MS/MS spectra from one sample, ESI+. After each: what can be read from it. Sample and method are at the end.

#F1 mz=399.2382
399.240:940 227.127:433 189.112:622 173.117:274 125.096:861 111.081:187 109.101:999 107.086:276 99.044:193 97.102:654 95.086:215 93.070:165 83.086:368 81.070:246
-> Ion C21H35O7+, likely [M+H]+ of C21H34O7; structure open. Estimated probability 0.71. tR 4.2 min.

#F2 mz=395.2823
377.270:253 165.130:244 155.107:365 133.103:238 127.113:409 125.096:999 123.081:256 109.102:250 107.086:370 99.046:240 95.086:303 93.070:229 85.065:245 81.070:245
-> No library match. Formula: undetermined. Low-mass fragments fit 155.107 C9H15O2+, 125.096 C8H13O+, 107.086 C8H11+. tR 4.2 min.

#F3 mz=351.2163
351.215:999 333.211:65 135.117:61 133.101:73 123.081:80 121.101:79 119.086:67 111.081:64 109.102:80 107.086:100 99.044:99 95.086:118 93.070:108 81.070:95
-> Tentative composition C20H31O5+. Estimated probability 0.75. tR 4.3 min.

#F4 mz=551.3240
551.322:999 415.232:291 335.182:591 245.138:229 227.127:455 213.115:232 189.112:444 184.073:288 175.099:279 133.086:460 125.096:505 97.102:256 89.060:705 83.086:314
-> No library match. Formula: undetermined. Low-mass fragments fit 125.096 C8H13O+, 89.060 C4H9O2+, 83.086 C6H11+. tR 4.3 min.

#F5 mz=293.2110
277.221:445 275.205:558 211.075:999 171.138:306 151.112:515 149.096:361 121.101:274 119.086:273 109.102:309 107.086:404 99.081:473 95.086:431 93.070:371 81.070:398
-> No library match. Formula: undetermined. Low-mass fragments fit 151.112 C10H15O+, 99.081 C6H11O+, 95.086 C7H11+. tR 4.3 min.

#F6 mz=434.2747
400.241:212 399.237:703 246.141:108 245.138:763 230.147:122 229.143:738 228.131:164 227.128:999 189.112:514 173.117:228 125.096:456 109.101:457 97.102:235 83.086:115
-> Ion C21H40NO8+, likely [M+NH4]+ of C21H36O8; structure open. Estimated probability 0.99. tR 4.3 min.

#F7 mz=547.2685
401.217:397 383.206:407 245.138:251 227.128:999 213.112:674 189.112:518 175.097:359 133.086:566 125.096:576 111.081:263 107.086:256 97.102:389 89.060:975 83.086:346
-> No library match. Formula: undetermined. Low-mass fragments fit 125.096 C8H13O+, 97.102 C7H13+, 89.060 C4H9O2+. tR 4.3 min.

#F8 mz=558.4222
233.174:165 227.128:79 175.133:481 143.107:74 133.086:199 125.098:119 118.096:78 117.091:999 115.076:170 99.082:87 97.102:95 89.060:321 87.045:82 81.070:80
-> Likely PPG (9), CC(O)COC(C)COC(C)COC(C)COC(C)COC(C)COC(C)COC(C)COC(C)CO (C27H56O10, [M+NH4]+). A better scan would help confirm this. Estimated probability 0.76. tR 4.3 min.
Structure candidates for C27H56O10 [M+NH4]+, most likely first: PPG (9), CC(O)COC(C)COC(C)COC(C)COC(C)COC(C)COC(C)COC(C)COC(C)CO, p=0.76; other, p=0.24

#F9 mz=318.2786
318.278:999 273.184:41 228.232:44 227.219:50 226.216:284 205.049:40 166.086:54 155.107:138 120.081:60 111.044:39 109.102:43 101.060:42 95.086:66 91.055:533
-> Ion C21H36NO+, likely [M]+ of C21H36NO; structure open. Estimated probability 0.85. tR 4.3 min.
Structure candidates for C21H36NO [M]+, most likely first: CC(=O)CCCCCCCCCC[N+](C)(C)Cc1ccccc1 (in silico), p=0.10; other, p=0.90

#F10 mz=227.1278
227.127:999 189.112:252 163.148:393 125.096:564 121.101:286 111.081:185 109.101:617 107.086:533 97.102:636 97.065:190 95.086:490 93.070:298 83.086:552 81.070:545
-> Ion C12H19O4+, likely [M+H]+ of C12H18O4; structure open. Estimated probability 0.80. tR 4.3 min.
Structure candidates for C12H18O4 [M+H]+, most likely first: C#CCOC(=O)CCCCCCCC(=O)O (in silico), p=0.09; bis(prop-2-enyl) hexanedioate, C=CCOC(=O)CCCCC(=O)OCC=C, p=0.07; other, p=0.84

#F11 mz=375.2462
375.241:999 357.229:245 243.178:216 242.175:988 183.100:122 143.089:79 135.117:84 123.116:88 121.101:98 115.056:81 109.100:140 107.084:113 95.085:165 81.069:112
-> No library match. Formula: undetermined. Low-mass fragments fit 135.117 C10H15+, 121.101 C9H13+, 81.069 C6H9+. tR 4.3 min.

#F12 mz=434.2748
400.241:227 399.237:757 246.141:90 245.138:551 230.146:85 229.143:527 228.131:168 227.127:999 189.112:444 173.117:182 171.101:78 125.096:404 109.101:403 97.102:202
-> Ion C21H40NO8+, likely [M+NH4]+ of C21H36O8; structure open. Estimated probability 0.99. tR 4.4 min.

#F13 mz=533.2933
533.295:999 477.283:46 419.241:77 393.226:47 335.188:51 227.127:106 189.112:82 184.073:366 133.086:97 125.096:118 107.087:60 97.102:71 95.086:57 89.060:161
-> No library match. Formula: undetermined. Low-mass fragments fit 125.096 C8H13O+, 97.102 C7H13+, 89.060 C4H9O2+. tR 4.4 min.

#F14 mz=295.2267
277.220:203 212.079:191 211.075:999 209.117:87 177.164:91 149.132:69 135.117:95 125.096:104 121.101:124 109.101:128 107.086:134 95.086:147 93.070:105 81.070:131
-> Ion C18H31O3+, likely [M+H]+ of C18H30O3; structure open. Much of the strong signal is not assigned to this ion. tR 4.4 min.

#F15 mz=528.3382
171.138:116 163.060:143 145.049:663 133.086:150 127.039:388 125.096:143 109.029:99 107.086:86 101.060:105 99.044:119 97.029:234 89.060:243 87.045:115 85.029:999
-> Tentatively CCCCCCCCCCCCOC1OC(CO)C(OC2OC(CO)C(O)C(O)C2O)C(O)C1O or a related isomer (C24H46O11, [M+NH4]+). Estimated probability 0.58. tR 4.4 min.
Structure candidates for C24H46O11 [M+NH4]+, most likely first: CCCCCCCCCCCCOC1OC(COC2OC(CO)C(O)C(O)C2O)C(O)C(O)C1O, p=0.06; CCCCCCCCCCCCOC1OC(CO)C(OC2OC(CO)C(O)C(O)C2O)C(O)C1O, p=0.04; other, p=0.90

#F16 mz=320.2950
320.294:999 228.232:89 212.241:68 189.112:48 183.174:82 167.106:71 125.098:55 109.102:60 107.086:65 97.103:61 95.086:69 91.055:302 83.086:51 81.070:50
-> Tentative composition C21H38NO+. Estimated probability 0.84. tR 4.4 min.
Structure candidates for C21H37NO [M+H]+, most likely first: CNC1(C)C=CC(C(C)CCC2C3(C)CCC(O3)C2(C)C)CC1, p=0.14; Funtumidine, CC(O)C1CCC2C3CCC4CC(N)CCC4(C)C3CCC12C, p=0.08; C=C1CCC2C(O)C(C3(C)CCC(C)CC3CCN)CCC12C, p=0.05; CNC1(C)C=CC(C(C)CCC=C(C)CC(=O)CC(C)C)CC1, p=0.04; other, p=0.69

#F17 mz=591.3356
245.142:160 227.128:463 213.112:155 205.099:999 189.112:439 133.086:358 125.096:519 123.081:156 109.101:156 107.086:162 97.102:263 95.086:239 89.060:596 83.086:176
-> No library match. Formula: undetermined. Low-mass fragments fit 125.096 C8H13O+, 97.102 C7H13+, 89.060 C4H9O2+. tR 4.4 min.

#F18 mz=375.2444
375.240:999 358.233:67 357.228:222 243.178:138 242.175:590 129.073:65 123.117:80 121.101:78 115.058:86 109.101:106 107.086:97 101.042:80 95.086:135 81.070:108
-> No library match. Formula: undetermined. Low-mass fragments fit 109.101 C8H13+, 95.086 C7H11+, 81.070 C6H9+. tR 4.4 min.

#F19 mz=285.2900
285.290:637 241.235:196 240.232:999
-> Likely N-[3-(Dimethylamino)propyl]dodecanamide, CCCCCCCCCCCC(=O)NCCCN(C)C or a close isomer (C17H36N2O, [M+H]+). Likely class: Fatty Acyls. Estimated probability 0.90. tR 4.5 min.
Structure candidates for C17H36N2O [M+H]+, most likely first: N-[3-(Dimethylamino)propyl]dodecanamide, CCCCCCCCCCCC(=O)NCCCN(C)C, p=0.90; other, p=0.10

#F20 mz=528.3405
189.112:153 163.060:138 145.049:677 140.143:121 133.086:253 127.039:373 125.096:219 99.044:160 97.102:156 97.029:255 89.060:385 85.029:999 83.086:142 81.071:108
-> Tentatively CCCCCCCCCCCCOC1OC(CO)C(OC2OC(CO)C(O)C(O)C2O)C(O)C1O or a related isomer (C24H46O11, [M+NH4]+). Estimated probability 0.57. tR 4.5 min.
Structure candidates for C24H46O11 [M+NH4]+, most likely first: CCCCCCCCCCCCOC1OC(COC2OC(CO)C(O)C(O)C2O)C(O)C(O)C1O, p=0.06; CCCCCCCCCCCCOC1OC(CO)C(OC2OC(CO)C(O)C(O)C2O)C(O)C1O, p=0.04; other, p=0.90

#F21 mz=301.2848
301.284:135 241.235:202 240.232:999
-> Likely lauramidopropyl dimethylamine oxide, CCCCCCCCCCCC(=O)NCCC[N+](C)(C)[O-] or a close isomer (C17H36N2O2, [M+H]+). Likely class: Fatty Acyls. Estimated probability 0.76. tR 4.5 min.
Structure candidates for C17H36N2O2 [M+H]+, most likely first: lauramidopropyl dimethylamine oxide, CCCCCCCCCCCC(=O)NCCC[N+](C)(C)[O-], p=0.76; other, p=0.24

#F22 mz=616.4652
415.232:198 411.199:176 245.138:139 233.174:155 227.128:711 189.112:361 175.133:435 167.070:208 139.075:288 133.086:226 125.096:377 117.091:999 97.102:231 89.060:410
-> Tentatively PPG (10), CC(O)COC(C)COC(C)COC(C)COC(C)COC(C)COC(C)COC(C)COC(C)COC(C)CO or a related isomer (C30H62O11, [M+NH4]+). Estimated probability 0.50. tR 4.5 min.
Structure candidates for C30H62O11 [M+NH4]+, most likely first: PPG (10), CC(O)COC(C)COC(C)COC(C)COC(C)COC(C)COC(C)COC(C)COC(C)COC(C)CO, p=0.18; other, p=0.82

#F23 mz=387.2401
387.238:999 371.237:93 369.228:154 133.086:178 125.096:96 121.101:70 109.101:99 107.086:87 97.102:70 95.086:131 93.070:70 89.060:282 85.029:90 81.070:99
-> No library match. Formula: undetermined. Low-mass fragments fit 95.086 C7H11+, 89.060 C4H9O2+, 81.070 C6H9+. tR 4.5 min.

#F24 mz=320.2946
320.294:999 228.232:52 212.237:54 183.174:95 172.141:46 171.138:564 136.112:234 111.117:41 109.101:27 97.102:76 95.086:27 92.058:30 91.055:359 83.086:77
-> Ion formula C21H38NO+; adduct and structure open. Likely class: Benzene and substituted derivatives. Estimated probability 0.92. tR 4.5 min.
Structure candidates for C21H38NO [M]+, most likely first: benzyl-(2-hydroxydodecyl)-dimethylazanium, CCCCCCCCCCC(O)C[N+](C)(C)Cc1ccccc1, p=0.13; CCCCCCCCCCCC(O)[N+](C)(C)Cc1ccccc1 (in silico), p=0.03; other, p=0.84

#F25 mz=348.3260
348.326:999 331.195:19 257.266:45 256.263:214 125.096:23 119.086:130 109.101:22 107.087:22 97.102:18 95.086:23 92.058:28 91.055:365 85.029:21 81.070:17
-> Ion C23H42NO+, likely [M]+ of C23H42NO; structure open. Likely class: Benzene and substituted derivatives. Estimated probability 0.77. tR 4.5 min.

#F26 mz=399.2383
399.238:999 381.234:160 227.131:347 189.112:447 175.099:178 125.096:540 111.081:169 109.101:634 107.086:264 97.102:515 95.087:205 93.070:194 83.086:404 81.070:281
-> Ion C21H35O7+, likely [M+H]+ of C21H34O7; structure open. Estimated probability 0.70. tR 4.6 min.

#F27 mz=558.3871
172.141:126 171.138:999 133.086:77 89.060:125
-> Likely CCCCCCCC(=O)OCCOCCOCCOCCOCCOCCOCCOCCOCCO (C26H52O11, [M+NH4]+). Likely class: Fatty Acyls. Estimated probability 0.74. tR 4.6 min.
Structure candidates for C26H52O11 [M+NH4]+, most likely first: CCCCCCCC(=O)OCCOCCOCCOCCOCCOCCOCCOCCOCCO, p=0.74; CCCCC(CC)C(=O)OCCOCCOCCOCCOCCOCCOCCOCCOCCO, p=0.05; other, p=0.21

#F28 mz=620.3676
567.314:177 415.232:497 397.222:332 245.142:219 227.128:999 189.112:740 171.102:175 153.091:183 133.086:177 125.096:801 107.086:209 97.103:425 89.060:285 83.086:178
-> Tentative composition C30H54NO12+. Estimated probability 0.88. tR 4.6 min.

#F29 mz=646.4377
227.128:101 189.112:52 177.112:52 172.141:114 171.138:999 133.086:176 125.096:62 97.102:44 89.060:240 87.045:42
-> [M+NH4]+ of C30H60O13; best candidate, uncertain: CCCCCCCC(=O)OCCOCCOCCOCCOCCOCCOCCOCCOCCOCCOCCO. Likely class: Fatty Acyls. A better scan would help confirm this. Estimated probability 0.67. tR 4.7 min.
Structure candidates for C30H60O13 [M+NH4]+, most likely first: CCCCCCCC(=O)OCCOCCOCCOCCOCCOCCOCCOCCOCCOCCOCCO, p=0.67; CCCCC(CC)C(=O)OCCOCCOCCOCCOCCOCCOCCOCCOCCOCCOCCO, p=0.06; other, p=0.27

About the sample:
Organism or sample type: Homo sapiens
Mass spectrometer: Q Exactive
Preparation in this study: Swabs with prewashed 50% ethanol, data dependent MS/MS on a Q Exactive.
Extract: 50% ethanol swab
Material: skin or object surface swab
Study: MS Group 4 Person 4.1 through 4.4
